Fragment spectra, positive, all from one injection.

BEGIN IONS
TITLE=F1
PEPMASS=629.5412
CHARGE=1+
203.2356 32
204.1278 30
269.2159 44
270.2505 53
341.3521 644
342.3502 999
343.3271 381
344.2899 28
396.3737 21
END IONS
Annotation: Tentative composition C41H71O4+. The selected precursor is its M+2 isotope peak. Eluted at 49.9 min.

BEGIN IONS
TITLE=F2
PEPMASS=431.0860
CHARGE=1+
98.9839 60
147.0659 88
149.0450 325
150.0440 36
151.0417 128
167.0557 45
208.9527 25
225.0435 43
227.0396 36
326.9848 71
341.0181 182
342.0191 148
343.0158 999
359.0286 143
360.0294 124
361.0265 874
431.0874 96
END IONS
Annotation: Likely metal adduct ion. Estimated probability 0.54. Eluted at 50.3 min.

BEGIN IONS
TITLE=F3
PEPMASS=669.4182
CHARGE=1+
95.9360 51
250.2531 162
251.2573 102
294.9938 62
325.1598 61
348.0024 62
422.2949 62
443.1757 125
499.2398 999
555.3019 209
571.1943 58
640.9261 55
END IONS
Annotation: Ranked ion formulas (unconfirmed): C31H61N2O13+ (70% of fragment height). Eluted at 49.8 min.

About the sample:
Source: Homo sapiens
Mass spectrometer: LTQ Orbitrap Velos
Time: 12 hours
Method: lipidomics, positive mode
Material: Calu-3 2B4 cells
Treatment: mock infection
Dataset: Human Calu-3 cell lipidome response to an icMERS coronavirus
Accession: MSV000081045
